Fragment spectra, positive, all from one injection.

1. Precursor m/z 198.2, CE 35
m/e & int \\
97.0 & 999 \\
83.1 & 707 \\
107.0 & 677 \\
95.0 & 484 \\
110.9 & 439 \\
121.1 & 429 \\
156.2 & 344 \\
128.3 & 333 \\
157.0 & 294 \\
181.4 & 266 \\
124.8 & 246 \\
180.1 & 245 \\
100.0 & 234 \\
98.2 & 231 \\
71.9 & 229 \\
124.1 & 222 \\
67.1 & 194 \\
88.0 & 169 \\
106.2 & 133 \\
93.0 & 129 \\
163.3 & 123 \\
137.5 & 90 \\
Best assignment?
Ion formula probably C12H24NO+. This spectrum alone may not be enough to confirm it. Retention time: 1513 s.

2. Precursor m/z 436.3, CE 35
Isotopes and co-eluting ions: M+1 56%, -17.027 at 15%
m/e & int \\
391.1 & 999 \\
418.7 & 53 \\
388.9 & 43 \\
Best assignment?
Ion formula probably C26H46NO4+. This spectrum alone may not be enough to confirm it. Retention time: 1459 s.

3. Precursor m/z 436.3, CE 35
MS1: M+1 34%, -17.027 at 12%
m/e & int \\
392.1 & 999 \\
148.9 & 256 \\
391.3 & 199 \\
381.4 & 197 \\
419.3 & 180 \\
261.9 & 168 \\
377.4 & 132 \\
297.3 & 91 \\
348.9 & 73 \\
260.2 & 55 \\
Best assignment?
Ion formula probably C26H46NO4+. This spectrum alone may not be enough to confirm it. Retention time: 1555 s.

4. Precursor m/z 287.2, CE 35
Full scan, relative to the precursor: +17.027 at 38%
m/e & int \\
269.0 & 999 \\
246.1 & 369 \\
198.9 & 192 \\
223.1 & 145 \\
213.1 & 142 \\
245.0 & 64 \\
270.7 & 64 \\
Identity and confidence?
Ion formula probably C16H31O4+. This spectrum alone may not be enough to confirm it. Retention time: 1519 s.

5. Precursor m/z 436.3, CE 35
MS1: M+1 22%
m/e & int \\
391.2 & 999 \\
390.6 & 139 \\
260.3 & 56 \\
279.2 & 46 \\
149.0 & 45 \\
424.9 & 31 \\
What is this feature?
Ion formula probably C26H46NO4+. This spectrum alone may not be enough to confirm it. Retention time: 1513 s.

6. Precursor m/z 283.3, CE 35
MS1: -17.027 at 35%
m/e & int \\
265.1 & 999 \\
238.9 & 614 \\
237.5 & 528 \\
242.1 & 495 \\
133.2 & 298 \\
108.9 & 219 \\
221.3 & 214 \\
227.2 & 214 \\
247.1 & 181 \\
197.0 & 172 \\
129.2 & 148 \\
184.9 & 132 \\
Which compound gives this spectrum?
Ion formula probably C18H35O2+. This spectrum alone may not be enough to confirm it. Retention time: 1632 s.

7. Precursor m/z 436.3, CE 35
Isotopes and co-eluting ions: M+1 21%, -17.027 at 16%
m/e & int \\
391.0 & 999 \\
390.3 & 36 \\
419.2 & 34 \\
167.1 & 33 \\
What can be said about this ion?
Ion formula probably C26H46NO4+. This spectrum alone may not be enough to confirm it. Retention time: 1461 s.

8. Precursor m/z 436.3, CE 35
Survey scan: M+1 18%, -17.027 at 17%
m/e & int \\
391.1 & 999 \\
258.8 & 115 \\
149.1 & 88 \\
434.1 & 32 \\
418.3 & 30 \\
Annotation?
Ion formula probably C26H46NO4+. This spectrum alone may not be enough to confirm it. Retention time: 1434 s.

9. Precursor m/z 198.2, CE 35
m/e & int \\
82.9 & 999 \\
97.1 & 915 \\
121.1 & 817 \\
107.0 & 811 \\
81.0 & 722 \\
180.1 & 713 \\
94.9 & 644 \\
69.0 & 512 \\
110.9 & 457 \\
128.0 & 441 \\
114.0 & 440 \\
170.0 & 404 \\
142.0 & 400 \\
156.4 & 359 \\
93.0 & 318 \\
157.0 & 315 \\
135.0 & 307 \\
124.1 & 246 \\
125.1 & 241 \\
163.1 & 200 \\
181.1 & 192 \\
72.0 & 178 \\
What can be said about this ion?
Ion formula probably C12H24NO+. This spectrum alone may not be enough to confirm it. Retention time: 1588 s.

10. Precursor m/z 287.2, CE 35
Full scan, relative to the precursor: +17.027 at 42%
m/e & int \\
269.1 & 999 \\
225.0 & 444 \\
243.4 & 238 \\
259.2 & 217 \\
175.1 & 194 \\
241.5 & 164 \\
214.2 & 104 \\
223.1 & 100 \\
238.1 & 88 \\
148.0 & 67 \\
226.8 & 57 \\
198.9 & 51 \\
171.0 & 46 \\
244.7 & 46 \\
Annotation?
Ion formula probably C16H31O4+. This spectrum alone may not be enough to confirm it. Retention time: 1521 s.

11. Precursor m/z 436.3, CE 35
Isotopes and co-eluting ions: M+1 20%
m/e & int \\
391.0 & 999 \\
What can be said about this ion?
Ion formula probably C26H46NO4+. This spectrum alone may not be enough to confirm it. Retention time: 1511 s.

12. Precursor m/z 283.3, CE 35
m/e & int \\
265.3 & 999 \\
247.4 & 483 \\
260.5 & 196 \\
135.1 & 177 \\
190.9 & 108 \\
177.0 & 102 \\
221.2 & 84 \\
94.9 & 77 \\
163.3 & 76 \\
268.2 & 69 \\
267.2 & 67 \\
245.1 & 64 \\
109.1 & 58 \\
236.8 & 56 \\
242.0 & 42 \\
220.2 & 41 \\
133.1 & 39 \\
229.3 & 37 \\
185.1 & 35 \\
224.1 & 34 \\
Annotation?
Ion formula probably C18H35O2+. This spectrum alone may not be enough to confirm it. The spectrum may be mixed. Retention time: 1551 s.

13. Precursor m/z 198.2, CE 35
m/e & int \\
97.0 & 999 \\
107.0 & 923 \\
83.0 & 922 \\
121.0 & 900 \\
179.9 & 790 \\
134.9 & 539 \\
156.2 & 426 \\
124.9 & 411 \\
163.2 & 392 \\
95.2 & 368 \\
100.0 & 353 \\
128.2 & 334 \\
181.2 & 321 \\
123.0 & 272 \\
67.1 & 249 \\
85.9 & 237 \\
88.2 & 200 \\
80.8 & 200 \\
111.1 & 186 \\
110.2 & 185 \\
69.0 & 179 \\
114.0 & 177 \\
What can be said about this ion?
Ion formula probably C12H24NO+. This spectrum alone may not be enough to confirm it. Retention time: 1537 s.

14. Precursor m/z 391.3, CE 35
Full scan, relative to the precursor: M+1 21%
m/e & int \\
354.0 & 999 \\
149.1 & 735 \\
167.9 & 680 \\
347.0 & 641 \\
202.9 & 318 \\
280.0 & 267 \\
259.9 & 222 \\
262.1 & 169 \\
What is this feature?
Ion formula probably C24H39O4+. This spectrum alone may not be enough to confirm it. Retention time: 1422 s.

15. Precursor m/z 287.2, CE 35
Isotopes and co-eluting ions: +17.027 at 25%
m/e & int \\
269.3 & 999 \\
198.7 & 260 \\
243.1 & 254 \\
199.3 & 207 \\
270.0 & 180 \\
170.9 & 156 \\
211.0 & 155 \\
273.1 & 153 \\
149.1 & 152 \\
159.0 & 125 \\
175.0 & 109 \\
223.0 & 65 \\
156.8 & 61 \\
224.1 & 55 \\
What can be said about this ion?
Ion formula probably C16H31O4+. This spectrum alone may not be enough to confirm it. Retention time: 1574 s.

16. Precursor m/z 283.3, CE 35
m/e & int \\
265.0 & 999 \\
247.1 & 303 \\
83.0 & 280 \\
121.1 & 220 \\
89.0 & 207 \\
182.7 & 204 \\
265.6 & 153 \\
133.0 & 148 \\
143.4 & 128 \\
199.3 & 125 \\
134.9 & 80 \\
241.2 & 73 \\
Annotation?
Ion formula probably C18H35O2+. This spectrum alone may not be enough to confirm it. The spectrum may be mixed. Retention time: 1605 s.

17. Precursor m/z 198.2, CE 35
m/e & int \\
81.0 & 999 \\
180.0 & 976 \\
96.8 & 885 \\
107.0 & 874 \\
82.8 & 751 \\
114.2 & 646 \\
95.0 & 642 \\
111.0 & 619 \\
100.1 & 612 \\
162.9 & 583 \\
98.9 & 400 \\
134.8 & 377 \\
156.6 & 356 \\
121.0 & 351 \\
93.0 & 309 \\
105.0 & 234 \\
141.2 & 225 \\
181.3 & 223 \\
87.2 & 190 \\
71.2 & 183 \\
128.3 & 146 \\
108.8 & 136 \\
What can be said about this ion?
Ion formula probably C12H24NO+. This spectrum alone may not be enough to confirm it. Retention time: 1434 s.

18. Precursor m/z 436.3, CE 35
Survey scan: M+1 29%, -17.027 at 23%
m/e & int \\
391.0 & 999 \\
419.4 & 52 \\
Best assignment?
Ion formula probably C26H46NO4+. This spectrum alone may not be enough to confirm it. Retention time: 1564 s.

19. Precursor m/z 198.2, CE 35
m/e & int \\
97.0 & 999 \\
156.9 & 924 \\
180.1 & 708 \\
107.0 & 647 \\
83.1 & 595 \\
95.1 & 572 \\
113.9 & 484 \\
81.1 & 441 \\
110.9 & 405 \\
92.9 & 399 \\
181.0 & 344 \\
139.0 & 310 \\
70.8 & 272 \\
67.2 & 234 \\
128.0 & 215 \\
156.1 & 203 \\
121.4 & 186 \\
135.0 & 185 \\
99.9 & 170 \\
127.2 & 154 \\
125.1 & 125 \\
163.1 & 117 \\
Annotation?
Ion formula probably C12H24NO+. This spectrum alone may not be enough to confirm it. Retention time: 1432 s.

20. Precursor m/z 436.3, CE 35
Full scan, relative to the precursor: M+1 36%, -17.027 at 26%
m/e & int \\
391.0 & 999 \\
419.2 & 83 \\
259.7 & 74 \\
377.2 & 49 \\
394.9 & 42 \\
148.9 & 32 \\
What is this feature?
Ion formula probably C26H46NO4+. This spectrum alone may not be enough to confirm it. Retention time: 1485 s.

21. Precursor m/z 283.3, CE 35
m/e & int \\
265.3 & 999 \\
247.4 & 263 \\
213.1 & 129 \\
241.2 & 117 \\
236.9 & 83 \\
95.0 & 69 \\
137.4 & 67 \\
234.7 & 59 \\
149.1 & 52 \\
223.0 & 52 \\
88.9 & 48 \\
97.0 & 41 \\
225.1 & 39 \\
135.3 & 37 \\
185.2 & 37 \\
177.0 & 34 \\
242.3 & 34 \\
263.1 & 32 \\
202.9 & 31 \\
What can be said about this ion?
Ion formula probably C18H35O2+. This spectrum alone may not be enough to confirm it. Retention time: 1525 s.

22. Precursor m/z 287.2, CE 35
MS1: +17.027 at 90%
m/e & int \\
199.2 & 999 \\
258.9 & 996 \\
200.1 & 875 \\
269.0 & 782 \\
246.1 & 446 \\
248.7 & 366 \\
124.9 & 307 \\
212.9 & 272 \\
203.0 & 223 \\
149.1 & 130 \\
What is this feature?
Ion formula probably C16H31O4+. This spectrum alone may not be enough to confirm it. Retention time: 1465 s.

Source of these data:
Acquired on: LTQ-FT (Thermo Fisher Scientific)
Sample metadata: a blank or control run
Dataset: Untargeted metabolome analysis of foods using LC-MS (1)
